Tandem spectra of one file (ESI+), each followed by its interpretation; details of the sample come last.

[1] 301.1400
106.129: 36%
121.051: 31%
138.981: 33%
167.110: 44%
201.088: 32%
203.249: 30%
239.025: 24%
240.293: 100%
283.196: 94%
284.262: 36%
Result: Tentative composition C16H22NaO4+. This scan alone may not settle the call. Some main peaks are unassigned, so the spectrum may be mixed. RT = 26.0 min

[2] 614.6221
264.269: 100% <C18H34N+>
614.624: 18% <precursor>
Result: Probably Cer 42:1;O2, C42H83NO3, as [M+H-2H2O]+. RT = 25.3 min

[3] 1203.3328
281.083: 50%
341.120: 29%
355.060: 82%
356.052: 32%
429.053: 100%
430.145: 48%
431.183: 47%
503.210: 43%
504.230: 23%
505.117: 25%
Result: Reads as siloxane background ion. This scan alone may not settle the call. RT = 25.7 min

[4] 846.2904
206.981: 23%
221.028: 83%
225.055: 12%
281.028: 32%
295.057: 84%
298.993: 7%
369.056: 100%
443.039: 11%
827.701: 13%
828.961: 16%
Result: Reads as siloxane background ion. This scan alone may not settle the call. RT = 24.5 min

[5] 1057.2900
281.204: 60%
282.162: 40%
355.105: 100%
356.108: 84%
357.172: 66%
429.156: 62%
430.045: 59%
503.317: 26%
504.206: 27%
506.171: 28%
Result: Reads as siloxane background ion. This scan alone may not settle the call. RT = 25.1 min

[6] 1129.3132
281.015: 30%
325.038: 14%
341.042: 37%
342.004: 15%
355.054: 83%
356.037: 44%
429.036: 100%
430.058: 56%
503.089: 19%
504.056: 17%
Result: Reads as siloxane background ion. This scan alone may not settle the call. RT = 25.4 min

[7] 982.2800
281.012: 96%
282.133: 43% <C14H20NO5+>
341.089: 37% <C18H15NO6+•>
355.050: 61% <C11H15O13+>
429.053: 100%
430.134: 63% <C18H24NO11+>
431.102: 81% <C14H23O15+>
503.011: 68% <C21H11O15+>
504.062: 43% <C18H18NO16+>
505.106: 63%
Result: Tentative composition C43H52NO25+. RT = 24.6 min

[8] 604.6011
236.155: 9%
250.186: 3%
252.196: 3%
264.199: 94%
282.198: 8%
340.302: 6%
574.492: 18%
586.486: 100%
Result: Ion formula C40H78NO2+; adduct and structure open. This scan alone may not settle the call. Some main peaks are unassigned, so the spectrum may be mixed. RT = 24.4 min

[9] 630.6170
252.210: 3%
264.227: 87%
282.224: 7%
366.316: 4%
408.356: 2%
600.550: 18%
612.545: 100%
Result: Tentative composition C42H80NO2+. This scan alone may not settle the call. Some main peaks are unassigned, so the spectrum may be mixed. RT = 24.4 min

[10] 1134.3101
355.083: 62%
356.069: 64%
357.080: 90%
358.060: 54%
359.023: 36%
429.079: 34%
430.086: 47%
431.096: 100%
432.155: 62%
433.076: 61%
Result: Reads as siloxane background ion. This scan alone may not settle the call. RT = 25.4 min

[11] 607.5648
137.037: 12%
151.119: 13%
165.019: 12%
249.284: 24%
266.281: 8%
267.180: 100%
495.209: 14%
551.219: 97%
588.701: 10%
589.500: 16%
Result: Ion formula C39H75O4+; adduct and structure open. This scan alone may not settle the call. Some main peaks are unassigned, so the spectrum may be mixed. RT = 25.1 min

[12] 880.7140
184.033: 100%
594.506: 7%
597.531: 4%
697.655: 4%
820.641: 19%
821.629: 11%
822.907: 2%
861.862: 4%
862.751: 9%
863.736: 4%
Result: Tentative composition C52H99NO7P+. This scan alone may not settle the call. RT = 24.8 min

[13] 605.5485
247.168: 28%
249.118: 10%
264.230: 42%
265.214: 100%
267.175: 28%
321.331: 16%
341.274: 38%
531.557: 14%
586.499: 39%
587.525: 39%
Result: Ion formula C39H73O4+; adduct and structure open. This scan alone may not settle the call. RT = 24.2 min

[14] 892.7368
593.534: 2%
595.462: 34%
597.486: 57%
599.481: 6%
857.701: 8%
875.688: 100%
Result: Ion formula C57H98NO6+; adduct and structure open. Some main peaks are unassigned, so the spectrum may be mixed. RT = 25.9 min

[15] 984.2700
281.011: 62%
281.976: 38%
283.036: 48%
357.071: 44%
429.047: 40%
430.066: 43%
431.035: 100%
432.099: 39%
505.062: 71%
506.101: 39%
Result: Reads as siloxane background ion. This scan alone may not settle the call. RT = 24.5 min

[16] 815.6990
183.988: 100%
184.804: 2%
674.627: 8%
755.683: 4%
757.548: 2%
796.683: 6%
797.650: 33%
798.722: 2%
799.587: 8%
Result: Tentative composition C47H96N2O6P+. This scan alone may not settle the call. RT = 24.8 min

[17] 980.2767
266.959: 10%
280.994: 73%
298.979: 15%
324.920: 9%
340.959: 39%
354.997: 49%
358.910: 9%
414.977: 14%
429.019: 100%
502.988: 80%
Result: Reads as siloxane background ion. This scan alone may not settle the call. RT = 24.5 min

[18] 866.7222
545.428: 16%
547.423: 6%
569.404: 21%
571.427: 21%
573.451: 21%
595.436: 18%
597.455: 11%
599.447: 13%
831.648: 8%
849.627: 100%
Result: Tentative composition C55H96NO6+. Some main peaks are unassigned, so the spectrum may be mixed. RT = 25.9 min

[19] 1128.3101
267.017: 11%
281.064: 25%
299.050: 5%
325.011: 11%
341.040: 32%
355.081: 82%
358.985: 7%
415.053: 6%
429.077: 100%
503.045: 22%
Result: Reads as siloxane background ion. This scan alone may not settle the call. RT = 25.4 min

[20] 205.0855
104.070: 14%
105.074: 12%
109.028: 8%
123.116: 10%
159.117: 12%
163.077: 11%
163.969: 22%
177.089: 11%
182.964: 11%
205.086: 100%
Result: Ion formula C12H13O3+; adduct and structure open. This scan alone may not settle the call. RT = 25.9 min

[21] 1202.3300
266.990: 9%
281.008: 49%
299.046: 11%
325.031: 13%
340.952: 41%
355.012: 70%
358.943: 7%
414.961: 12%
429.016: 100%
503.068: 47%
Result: Reads as siloxane background ion. This scan alone may not settle the call. RT = 25.7 min

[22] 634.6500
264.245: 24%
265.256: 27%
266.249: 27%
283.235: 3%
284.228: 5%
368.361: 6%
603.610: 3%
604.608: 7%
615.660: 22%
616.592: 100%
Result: Tentative composition C42H84NO2+. This scan alone may not settle the call. Some main peaks are unassigned, so the spectrum may be mixed. RT = 25.2 min

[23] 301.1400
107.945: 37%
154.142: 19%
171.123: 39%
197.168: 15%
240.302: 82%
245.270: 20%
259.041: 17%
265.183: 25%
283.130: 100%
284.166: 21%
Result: Ion formula C16H22NaO4+; adduct and structure open. Another ion of the same compound would help confirm this. RT = 24.7 min

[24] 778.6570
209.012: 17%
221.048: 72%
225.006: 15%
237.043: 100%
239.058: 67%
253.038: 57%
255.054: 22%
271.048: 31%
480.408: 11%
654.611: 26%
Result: Unknown. RT = 25.7 min

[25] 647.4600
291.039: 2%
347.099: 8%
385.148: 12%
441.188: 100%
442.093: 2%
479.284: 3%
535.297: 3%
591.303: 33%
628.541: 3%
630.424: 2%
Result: Ion formula C42H64O3P+; adduct and structure open. This scan alone may not settle the call. Some main peaks are unassigned, so the spectrum may be mixed. RT = 24.6 min

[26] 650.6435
95.085: 3%
109.101: 2%
266.284: 21% <C18H36N+>
268.300: 9% <C18H38N+>
284.295: 41% <C18H38NO+>
302.305: 7% <C18H40NO2+>
349.347: 2%
366.372: 3%
614.624: 8% <C42H80NO+ loss of 2 H2O>
632.634: 100% <C42H82NO2+ loss of H2O>
Result: Tentatively the lipid Cer 42:1;O2 (C42H83NO3, [M+H]+). RT = 24.7 min

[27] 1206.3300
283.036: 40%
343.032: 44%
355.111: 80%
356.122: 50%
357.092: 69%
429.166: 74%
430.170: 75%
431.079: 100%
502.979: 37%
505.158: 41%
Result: Reads as siloxane background ion. This scan alone may not settle the call. RT = 25.7 min

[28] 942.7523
311.200: 3%
337.379: 3%
597.468: 100% <C42H61O2+>
599.556: 6% <C44H71+>
621.456: 2%
623.480: 3%
645.484: 12%
647.482: 15%
907.655: 3%
925.694: 37%
Result: Tentative composition C61H100NO6+. RT = 25.9 min

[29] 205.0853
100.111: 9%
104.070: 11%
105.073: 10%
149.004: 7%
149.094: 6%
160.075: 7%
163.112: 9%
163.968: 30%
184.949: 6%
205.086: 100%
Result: Ion formula C12H13O3+; adduct and structure open. This scan alone may not settle the call. RT = 24.8 min

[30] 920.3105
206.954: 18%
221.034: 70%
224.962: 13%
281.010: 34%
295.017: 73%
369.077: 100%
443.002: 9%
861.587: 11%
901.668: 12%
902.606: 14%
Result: Reads as siloxane background ion. This scan alone may not settle the call. RT = 24.9 min

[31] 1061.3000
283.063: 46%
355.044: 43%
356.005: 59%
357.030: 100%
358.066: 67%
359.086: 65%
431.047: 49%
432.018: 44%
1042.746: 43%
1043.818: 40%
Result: Reads as siloxane background ion. This scan alone may not settle the call. RT = 25.1 min

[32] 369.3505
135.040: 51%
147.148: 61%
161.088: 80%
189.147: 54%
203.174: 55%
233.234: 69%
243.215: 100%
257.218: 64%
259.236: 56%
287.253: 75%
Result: Ion formula C27H45+; adduct and structure open. This scan alone may not settle the call. Some main peaks are unassigned, so the spectrum may be mixed. RT = 25.7 min

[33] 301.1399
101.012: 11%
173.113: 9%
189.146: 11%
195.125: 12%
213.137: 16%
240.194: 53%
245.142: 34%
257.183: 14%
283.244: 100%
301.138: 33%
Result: Ion formula C16H22NaO4+; adduct and structure open. Another ion of the same compound would help confirm this. Some main peaks are unassigned, so the spectrum may be mixed. RT = 25.2 min

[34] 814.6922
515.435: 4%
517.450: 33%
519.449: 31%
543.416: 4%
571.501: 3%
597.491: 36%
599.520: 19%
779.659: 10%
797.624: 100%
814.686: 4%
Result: Ion formula C51H92NO6+; adduct and structure open. This scan alone may not settle the call. RT = 25.6 min

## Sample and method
Organism or sample type: Homo sapiens
Acquired on: LTQ Velos ETD
Study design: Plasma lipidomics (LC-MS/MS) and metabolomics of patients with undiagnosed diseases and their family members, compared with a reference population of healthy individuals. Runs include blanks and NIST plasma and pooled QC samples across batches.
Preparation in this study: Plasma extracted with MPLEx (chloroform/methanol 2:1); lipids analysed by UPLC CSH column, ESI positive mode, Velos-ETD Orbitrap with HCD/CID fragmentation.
Method: LC-MS/MS lipidomics, positive mode
Material: blood plasma
Clinical group: undiagnosed disease network participant (proband or relative)
Data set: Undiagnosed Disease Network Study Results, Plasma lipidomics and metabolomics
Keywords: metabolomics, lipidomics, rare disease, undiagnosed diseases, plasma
